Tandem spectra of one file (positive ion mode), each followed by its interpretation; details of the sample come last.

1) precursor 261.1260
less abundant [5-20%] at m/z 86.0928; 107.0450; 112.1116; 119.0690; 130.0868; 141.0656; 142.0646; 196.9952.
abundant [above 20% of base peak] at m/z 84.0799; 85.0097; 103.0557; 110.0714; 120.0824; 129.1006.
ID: Fragments with one fitting formula: 141.0656 C6H9N2O2+, 112.1116 C7H14N+. RT 187 s.

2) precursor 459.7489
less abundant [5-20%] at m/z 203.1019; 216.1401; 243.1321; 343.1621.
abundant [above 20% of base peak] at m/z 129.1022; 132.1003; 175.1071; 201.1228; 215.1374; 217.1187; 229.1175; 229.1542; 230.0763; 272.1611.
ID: Fragments with one fitting formula: 129.1022 C6H13N2O+. RT 180 s.

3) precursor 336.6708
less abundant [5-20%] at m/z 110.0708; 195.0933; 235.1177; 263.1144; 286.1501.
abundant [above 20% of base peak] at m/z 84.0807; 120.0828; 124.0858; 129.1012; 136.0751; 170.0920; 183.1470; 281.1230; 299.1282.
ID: Fragments with one fitting formula: 136.0751 C8H10NO+, 110.0708 C5H8N3+, 84.0807 C5H10N+. Commonly read as 136.0751 (tyrosine immonium), 110.0708 (histidine immonium), 84.0807 (lysine or pipecolate immonium), though other structures fit. RT 174 s.

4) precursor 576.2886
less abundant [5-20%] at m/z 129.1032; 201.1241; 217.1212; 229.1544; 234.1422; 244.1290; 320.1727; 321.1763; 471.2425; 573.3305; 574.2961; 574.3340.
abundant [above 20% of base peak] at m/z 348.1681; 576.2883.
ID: Unassigned. RT 169 s.

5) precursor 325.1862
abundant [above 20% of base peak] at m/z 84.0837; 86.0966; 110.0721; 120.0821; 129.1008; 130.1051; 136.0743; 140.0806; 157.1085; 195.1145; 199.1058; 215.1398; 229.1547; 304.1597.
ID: Fragments with one fitting formula: 86.0966 C5H12N+. Commonly read as 86.0966 (leucine or isoleucine immonium), though other structures fit. RT 173 s.

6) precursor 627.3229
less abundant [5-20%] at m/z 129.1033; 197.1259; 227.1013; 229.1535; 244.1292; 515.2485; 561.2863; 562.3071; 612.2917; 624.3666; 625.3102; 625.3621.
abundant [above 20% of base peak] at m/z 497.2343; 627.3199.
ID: Unassigned. RT 176 s.

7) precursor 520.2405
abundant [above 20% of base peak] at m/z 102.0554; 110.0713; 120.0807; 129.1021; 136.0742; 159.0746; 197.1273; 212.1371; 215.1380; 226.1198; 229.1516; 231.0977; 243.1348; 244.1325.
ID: Fragments with one fitting formula: 129.1021 C6H13N2O+, 120.0807 C8H10N+. Commonly read as 120.0807 (phenylalanine immonium), though other structures fit. RT 177 s.

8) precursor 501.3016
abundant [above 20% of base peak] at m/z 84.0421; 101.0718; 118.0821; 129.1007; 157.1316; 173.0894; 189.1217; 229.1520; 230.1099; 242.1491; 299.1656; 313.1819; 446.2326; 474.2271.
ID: No annotation. RT 182 s.

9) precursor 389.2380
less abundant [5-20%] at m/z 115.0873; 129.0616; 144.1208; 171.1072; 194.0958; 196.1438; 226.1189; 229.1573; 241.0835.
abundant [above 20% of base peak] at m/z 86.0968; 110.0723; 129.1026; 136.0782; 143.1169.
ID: Best ion formula, uncertain: C17H33N4O6+. This ion alone may not settle the call. RT 174 s.
Peaks: 86.0968: C5H12N+; 129.1026: C6H13N2O+; 143.1169: C7H15N2O+; 194.0958: C14H12N+; 196.1438: C10H18N3O+; 226.1189: C10H16N3O3+

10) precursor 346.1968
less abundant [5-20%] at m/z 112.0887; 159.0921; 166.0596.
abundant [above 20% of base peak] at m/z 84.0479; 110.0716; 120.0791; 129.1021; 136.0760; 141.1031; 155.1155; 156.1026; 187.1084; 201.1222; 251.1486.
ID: Ion C15H28N3O6+, likely [M+H]+ of C15H27N3O6; structure open. A better scan would help confirm this. RT 184 s.
Candidates for C15H27N3O6 [M+H]+, with the chance of each: Asp-Ile-Val, CCC(C)C(NC(=O)C(N)CC(=O)O)C(=O)NC(C(=O)O)C(C)C, p=0.13; Asp-Leu-Val, CC(C)CC(NC(=O)C(N)CC(=O)O)C(=O)NC(C(=O)O)C(C)C, p=0.11; none of these, p=0.76
Peaks: 110.0716: C5H8N3+; 129.1021: C6H13N2O+; 136.0760: C8H10NO+; 159.0921: C10H11N2+; 201.1222: C9H17N2O3+; 251.1486: C11H23O6+ loss of C4H5N3

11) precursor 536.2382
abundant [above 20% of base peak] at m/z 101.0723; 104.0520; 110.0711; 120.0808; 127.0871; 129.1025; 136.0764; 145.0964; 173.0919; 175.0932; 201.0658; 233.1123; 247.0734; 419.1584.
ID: Best ion formula, uncertain: C21H38N5O9S+. RT 187 s.
Peaks: 104.0520: C4H10NS+; 110.0711: C5H8N3+; 120.0808: C8H10N+; 127.0871: C6H11N2O+; 129.1025: C6H13N2O+; 145.0964: C6H13N2O2+; 173.0919: C7H13N2O3+; 201.0658: C11H9N2O2+; 233.1123: C9H17N2O5+; 419.1584: C16H27N4O7S+

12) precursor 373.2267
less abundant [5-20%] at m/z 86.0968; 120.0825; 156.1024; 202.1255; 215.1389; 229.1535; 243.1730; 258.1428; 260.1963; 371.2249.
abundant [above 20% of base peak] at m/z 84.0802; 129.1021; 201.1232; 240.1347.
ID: Fragments with one fitting formula: 129.1021 C6H13N2O+, 86.0968 C5H12N+, 84.0802 C5H10N+. Commonly read as 86.0968 (leucine or isoleucine immonium), 84.0802 (lysine or pipecolate immonium), though other structures fit. RT 179 s.

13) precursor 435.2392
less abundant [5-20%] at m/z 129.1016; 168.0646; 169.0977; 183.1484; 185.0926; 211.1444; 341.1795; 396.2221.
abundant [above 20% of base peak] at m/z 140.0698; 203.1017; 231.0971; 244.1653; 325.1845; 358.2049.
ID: Reads as magnesium adduct ion (MgC15H38N3O8Na+). RT 171 s.

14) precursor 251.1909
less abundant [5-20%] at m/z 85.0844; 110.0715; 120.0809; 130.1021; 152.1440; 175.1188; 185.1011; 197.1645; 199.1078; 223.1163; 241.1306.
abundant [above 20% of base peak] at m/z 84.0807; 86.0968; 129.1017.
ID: Fragments with one fitting formula: 86.0968 C5H12N+. Commonly read as 86.0968 (leucine or isoleucine immonium), though other structures fit. RT 172 s.

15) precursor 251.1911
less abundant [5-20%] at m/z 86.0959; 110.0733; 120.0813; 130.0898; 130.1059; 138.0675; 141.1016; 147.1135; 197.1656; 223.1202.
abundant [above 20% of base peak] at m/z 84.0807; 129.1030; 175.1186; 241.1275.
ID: Fragments with one fitting formula: 86.0959 C5H12N+. Commonly read as 86.0959 (leucine or isoleucine immonium), though other structures fit. RT 171 s.

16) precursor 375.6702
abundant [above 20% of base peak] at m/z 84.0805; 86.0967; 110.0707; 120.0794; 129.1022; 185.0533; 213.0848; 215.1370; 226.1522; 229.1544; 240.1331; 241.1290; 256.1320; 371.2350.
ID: Fragments with one fitting formula: 129.1022 C6H13N2O+, 110.0707 C5H8N3+, 86.0967 C5H12N+, 84.0805 C5H10N+. Commonly read as 110.0707 (histidine immonium), 86.0967 (leucine or isoleucine immonium), 84.0805 (lysine or pipecolate immonium), though other structures fit. RT 183 s.

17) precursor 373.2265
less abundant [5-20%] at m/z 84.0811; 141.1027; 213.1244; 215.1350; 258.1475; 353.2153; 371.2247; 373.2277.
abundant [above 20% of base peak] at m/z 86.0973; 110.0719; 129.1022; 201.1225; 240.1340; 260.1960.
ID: Fragments with one fitting formula: 129.1022 C6H13N2O+, 84.0811 C5H10N+. Commonly read as 84.0811 (lysine or pipecolate immonium), though other structures fit. RT 171 s.

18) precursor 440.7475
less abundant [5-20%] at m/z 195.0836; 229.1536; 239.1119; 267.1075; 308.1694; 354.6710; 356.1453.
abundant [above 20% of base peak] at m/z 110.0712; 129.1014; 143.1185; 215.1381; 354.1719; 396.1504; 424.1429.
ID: Fragments with one fitting formula: 110.0712 C5H8N3+. Commonly read as 110.0712 (histidine immonium), though other structures fit. RT 171 s.

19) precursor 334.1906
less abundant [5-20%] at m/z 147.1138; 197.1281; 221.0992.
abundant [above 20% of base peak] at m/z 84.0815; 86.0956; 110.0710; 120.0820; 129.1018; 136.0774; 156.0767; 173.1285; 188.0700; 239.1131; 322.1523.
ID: Fragments with one fitting formula: 173.1285 C8H17N2O2+, 129.1018 C6H13N2O+, 110.0710 C5H8N3+, 86.0956 C5H12N+. Commonly read as 110.0710 (histidine immonium), 86.0956 (leucine or isoleucine immonium), though other structures fit. RT 184 s.

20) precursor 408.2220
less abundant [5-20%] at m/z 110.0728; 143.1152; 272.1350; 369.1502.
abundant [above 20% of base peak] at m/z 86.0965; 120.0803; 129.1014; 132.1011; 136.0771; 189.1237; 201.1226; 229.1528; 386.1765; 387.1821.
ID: Fragments with one fitting formula: 120.0803 C8H10N+, 86.0965 C5H12N+. Commonly read as 120.0803 (phenylalanine immonium), 86.0965 (leucine or isoleucine immonium), though other structures fit. RT 185 s.

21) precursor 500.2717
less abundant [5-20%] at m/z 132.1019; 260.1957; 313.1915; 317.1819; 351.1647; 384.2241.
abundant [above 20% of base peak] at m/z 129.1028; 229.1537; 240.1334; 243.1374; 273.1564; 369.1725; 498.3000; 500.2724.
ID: Fragments with one fitting formula: 132.1019 C6H14NO2+. RT 169 s.

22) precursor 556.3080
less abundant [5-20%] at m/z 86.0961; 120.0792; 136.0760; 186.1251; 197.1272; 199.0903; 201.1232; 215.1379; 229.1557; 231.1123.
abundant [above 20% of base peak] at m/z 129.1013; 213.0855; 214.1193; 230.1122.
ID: Fragments with one fitting formula: 86.0961 C5H12N+. RT 184 s.

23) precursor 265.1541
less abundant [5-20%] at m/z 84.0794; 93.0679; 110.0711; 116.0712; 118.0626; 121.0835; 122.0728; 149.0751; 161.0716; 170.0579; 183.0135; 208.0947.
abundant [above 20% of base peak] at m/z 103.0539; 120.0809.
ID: Ion C14H21N2O3+, likely [M+H]+ of C14H20N2O3; structure open. RT 170 s.
Peaks: 103.0539: C8H7+; 116.0712: C5H10NO2+; 120.0809: C8H10N+

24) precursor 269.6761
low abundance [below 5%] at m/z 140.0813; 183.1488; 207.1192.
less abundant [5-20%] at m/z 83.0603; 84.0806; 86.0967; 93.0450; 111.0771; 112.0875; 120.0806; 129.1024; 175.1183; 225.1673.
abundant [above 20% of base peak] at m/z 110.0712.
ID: Unassigned. RT 178 s.

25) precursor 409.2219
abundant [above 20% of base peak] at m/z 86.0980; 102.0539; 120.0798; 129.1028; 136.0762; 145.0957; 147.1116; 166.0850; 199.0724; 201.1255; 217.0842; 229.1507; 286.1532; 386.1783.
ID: Fragments with one fitting formula: 120.0798 C8H10N+. Commonly read as 120.0798 (phenylalanine immonium), though other structures fit. RT 175 s.

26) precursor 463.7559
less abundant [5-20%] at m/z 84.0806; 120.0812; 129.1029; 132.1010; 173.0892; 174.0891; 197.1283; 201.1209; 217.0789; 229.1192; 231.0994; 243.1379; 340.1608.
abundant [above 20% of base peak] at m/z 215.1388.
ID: Fragments with one fitting formula: 84.0806 C5H10N+. RT 168 s.

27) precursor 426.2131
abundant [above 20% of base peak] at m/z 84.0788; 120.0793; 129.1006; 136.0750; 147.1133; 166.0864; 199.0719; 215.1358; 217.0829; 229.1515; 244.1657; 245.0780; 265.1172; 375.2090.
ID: Best ion formula, uncertain: C22H28N5O4+. RT 170 s.
Peaks: 136.0750: C8H10NO+; 147.1133: C6H15N2O2+; 166.0864: C9H12NO2+; 244.1657: C11H22N3O3+; 245.0780: C12H11N3O3+•; 265.1172: C13H17N2O4+

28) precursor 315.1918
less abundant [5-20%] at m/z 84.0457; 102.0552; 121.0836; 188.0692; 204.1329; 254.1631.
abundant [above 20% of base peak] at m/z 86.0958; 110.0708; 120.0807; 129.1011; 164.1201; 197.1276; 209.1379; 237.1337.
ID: Best ion formula, uncertain: C15H27N2O5+. A better scan would help confirm this. RT 184 s.
Peaks: 86.0958: C5H12N+; 102.0552: C4H8NO2+; 120.0807: C8H10N+; 129.1011: C6H13N2O+; 164.1201: C11H16O+•; 197.1276: C10H17N2O2+; 209.1379: C9H21O5+

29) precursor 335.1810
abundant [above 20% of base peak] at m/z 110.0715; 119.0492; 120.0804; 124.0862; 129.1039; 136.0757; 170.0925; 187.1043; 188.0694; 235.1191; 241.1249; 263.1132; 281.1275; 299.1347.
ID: Fragments with one fitting formula: 124.0862 C6H10N3+, 120.0804 C8H10N+. Commonly read as 120.0804 (phenylalanine immonium), though other structures fit. RT 174 s.

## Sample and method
Organism or sample type: Homo sapiens
MS platform: maXis
Material: sputum
Method: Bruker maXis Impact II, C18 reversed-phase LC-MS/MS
Extract: ethyl acetate and methanol
Clinical group: cystic fibrosis
Dataset: Longitudinal CF Sputum Samples
Repository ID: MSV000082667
